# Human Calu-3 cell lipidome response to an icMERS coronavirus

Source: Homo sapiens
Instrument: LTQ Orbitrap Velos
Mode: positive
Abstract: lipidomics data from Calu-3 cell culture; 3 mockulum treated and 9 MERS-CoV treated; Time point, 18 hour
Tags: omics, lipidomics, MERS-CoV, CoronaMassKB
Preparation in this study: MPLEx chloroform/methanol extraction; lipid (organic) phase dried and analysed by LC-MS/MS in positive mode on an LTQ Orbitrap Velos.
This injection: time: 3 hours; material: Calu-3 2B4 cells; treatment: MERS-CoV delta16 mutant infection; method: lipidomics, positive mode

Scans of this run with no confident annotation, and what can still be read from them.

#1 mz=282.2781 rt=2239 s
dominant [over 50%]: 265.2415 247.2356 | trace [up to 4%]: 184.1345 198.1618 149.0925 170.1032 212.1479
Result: Ion formula probably C18H36NO+. This scan alone may not settle the call.

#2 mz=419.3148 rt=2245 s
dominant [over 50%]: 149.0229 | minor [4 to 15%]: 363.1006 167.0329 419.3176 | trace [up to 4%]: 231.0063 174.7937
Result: Tentatively Diisononyl phthalate, CC(C)CCCCCCOC(=O)c1ccccc1C(=O)OCCCCCCC(C)C or a related isomer (C26H42O4, [M+H]+). Class: Benzene and substituted derivatives. Estimated probability 0.54.
Peak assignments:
149.0229 C8H5O3+
167.0329 C8H7O4+
419.3176 precursor
Structure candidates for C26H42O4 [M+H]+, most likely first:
30% Diisononyl phthalate, CC(C)CCCCCCOC(=O)c1ccccc1C(=O)OCCCCCCC(C)C
6% Octyl decyl phthalate, CCCCCCCCCCOC(=O)c1ccccc1C(=O)OCCCCCCCC
3% 2-(2,15-dimethylhexadecan-8-yloxycarbonyl)benzoic acid, CC(C)CCCCCCC(CCCCCC(C)C)OC(=O)c1ccccc1C(=O)O
3% 2-(16-methylheptadecoxycarbonyl)benzoic acid, CC(C)CCCCCCCCCCCCCCCOC(=O)c1ccccc1C(=O)O
58% something else

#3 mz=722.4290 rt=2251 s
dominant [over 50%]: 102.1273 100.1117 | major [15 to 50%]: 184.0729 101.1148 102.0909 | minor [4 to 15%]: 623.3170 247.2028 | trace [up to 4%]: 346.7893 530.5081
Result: Small ions: 102.1273 C6H16N+, 100.1117 C6H14N+. No confident formula. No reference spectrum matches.

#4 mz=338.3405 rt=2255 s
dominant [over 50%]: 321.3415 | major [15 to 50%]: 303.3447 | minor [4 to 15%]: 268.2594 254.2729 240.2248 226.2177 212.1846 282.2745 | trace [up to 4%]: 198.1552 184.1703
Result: Ion formula C22H44NO+; adduct and structure open. This scan alone may not settle the call.

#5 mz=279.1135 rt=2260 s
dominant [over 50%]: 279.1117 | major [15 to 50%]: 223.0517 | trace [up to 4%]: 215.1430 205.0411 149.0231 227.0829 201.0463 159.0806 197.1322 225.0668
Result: Losses from the precursor: C4H8 to 223.0517. Tentative formulas, best first: C16H20ClO2+ (82% of fragment height); C15H20O3P+ (91% of fragment height). If C16H20ClO2+: fragments: 227.0829 C12H16ClO2+, 225.0668 C12H14ClO2+, 223.0517 C12H12ClO2+, 215.1430 C15H19O+, 205.0411 C12H10ClO+, 201.0463 C13H10Cl+, 197.1322 C15H17+, 159.0806 C11H11O+. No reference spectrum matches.

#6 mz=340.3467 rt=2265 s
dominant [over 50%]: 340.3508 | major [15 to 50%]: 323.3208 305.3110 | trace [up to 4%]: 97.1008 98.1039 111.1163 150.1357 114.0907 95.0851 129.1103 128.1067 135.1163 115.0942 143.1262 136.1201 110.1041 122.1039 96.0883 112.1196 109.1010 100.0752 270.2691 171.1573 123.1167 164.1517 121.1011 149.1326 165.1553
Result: Losses from the precursor: NH3 to 323.3208, H2O + NH3 to 305.3110. Small ions: 135.1163 C10H15+, 128.1067 C7H14NO+, 123.1167 C9H15+, 121.1011 C9H13+, 111.1163 C8H15+, 109.1010 C8H13+, 97.1008 C7H13+, 95.0851 C7H11+. No confident formula. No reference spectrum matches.

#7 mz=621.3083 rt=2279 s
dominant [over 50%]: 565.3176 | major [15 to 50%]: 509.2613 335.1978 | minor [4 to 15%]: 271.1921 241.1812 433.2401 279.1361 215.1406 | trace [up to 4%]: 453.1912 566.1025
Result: Ion C33H51O7P2+, likely [M+H]+ of C33H50O7P2; structure open. Class: Benzene and substituted derivatives. This scan alone may not settle the call. Estimated probability 0.89.
Peak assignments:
565.3176 C31H51O5P2+ (loss of C2O2)
Structure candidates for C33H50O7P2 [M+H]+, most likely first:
29% CC(C)(C)c1ccc(OP2OCC3(CO2)COP(=O)(Oc2ccc(C(C)(C)C)cc2C(C)(C)C)OC3)c(C(C)(C)C)c1
3% CC(C)(C)c1ccc(OP2(=O)OCC3(CO2)COP(=O)(c2ccc(C(C)(C)C)cc2C(C)(C)C)OC3)c(C(C)(C)C)c1 (in silico)
68% something else

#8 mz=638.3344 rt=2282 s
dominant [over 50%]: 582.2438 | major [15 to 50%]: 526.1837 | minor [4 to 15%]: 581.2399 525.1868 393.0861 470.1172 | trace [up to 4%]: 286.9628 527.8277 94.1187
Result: Ion formula probably C33H54NO7P2+. Another ion of the same compound would help confirm this. Much of the strong signal is not assigned to this ion.

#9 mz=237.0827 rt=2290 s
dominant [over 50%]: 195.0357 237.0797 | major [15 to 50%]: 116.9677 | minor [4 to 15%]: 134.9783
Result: Reads as calcium adduct ion (CaC8H21O3S+). Estimated probability 0.93.

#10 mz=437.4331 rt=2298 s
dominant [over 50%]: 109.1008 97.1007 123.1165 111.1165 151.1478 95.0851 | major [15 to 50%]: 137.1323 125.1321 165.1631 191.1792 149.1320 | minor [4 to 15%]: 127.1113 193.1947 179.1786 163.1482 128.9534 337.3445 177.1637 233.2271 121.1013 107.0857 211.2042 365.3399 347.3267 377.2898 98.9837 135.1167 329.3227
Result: Ion C29H57O2+, likely [M+H]+ of C29H56O2; structure open. Estimated probability 0.86.
Peak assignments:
95.0851 C7H11+
97.1007 C7H13+
107.0857 C8H11+
109.1008 C8H13+
111.1165 C8H15+
121.1013 C9H13+
123.1165 C9H15+
125.1321 C9H17+
127.1113 C8H15O+
135.1167 C10H15+
137.1323 C10H17+
149.1320 C11H17+
151.1478 C11H19+
163.1482 C12H19+
165.1631 C12H21+
177.1637 C13H21+
179.1786 C13H23+
191.1792 C14H23+
193.1947 C14H25+
233.2271 C17H29+
337.3445 C23H45O+
365.3399 C24H45O2+ (loss of C5H12)

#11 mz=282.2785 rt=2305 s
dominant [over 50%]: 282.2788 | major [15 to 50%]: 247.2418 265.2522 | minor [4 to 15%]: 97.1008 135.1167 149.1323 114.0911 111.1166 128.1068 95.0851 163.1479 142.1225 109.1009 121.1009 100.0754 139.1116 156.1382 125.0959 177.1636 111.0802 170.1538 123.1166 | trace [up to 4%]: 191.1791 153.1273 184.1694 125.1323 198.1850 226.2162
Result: Tentatively the lipid FA 18:1 amide (C18H35NO, [M+H]+). Estimated probability 0.61.
Peak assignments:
95.0851 C7H11+
97.1008 C7H13+
100.0754 C5H10NO+
109.1009 C8H13+
111.0802 C7H11O+
111.1166 C8H15+
114.0911 C6H12NO+
121.1009 C9H13+
123.1166 C9H15+
125.0959 C8H13O+
125.1323 C9H17+
128.1068 C7H14NO+
135.1167 C10H15+
139.1116 C9H15O+
142.1225 C8H16NO+
149.1323 C11H17+
153.1273 C10H17O+
156.1382 C9H18NO+
170.1538 C10H20NO+
184.1694 C11H22NO+ (loss of C7H14)
198.1850 C12H24NO+ (loss of C6H12)
226.2162 C14H28NO+ (loss of C4H8)
247.2418 C18H31+ (loss of H2O + NH3)
265.2522 C18H33O+ (loss of NH3)
282.2788 precursor

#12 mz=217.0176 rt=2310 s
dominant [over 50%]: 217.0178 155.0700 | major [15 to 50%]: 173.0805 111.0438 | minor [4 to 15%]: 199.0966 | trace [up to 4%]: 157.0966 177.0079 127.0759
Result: Small ions: 111.0438 C6H7O2+. No confident formula. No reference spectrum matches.

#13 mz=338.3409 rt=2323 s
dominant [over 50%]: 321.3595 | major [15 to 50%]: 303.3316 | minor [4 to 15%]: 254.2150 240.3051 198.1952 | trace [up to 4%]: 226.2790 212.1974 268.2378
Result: Ion formula C22H44NO+; adduct and structure open. This scan alone may not settle the call. Much of the strong signal is not assigned to this ion.

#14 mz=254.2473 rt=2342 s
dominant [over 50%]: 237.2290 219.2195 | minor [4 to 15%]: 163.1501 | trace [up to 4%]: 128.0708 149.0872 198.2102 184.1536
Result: Ion formula C16H32NO+; adduct and structure open. This scan alone may not settle the call. Much of the strong signal is not assigned to this ion.

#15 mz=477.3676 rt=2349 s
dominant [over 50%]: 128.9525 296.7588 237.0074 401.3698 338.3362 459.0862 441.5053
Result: Ion formula C28H49N2O4+; adduct and structure open. This scan alone may not settle the call.

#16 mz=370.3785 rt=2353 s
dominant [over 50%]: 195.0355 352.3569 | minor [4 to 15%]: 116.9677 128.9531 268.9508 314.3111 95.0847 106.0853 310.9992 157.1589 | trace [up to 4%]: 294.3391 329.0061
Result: Small ions: 106.0853 C4H12NO2+, 95.0847 C7H11+. No confident formula. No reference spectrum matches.

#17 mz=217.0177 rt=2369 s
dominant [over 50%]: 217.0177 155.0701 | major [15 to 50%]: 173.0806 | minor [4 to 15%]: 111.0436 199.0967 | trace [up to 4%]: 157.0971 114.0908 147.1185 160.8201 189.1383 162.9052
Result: No confident formula. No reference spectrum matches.

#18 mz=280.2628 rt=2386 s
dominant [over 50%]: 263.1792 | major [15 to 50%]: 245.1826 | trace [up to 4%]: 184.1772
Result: Ion formula C18H34NO+; adduct and structure open. This scan alone may not settle the call. Much of the strong signal is not assigned to this ion.

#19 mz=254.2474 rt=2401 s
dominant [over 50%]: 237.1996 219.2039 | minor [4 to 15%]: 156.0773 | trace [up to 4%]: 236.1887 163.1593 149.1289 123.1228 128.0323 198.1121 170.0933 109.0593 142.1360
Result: Ion formula C16H32NO+; adduct and structure open. This scan alone may not settle the call. Much of the strong signal is not assigned to this ion.
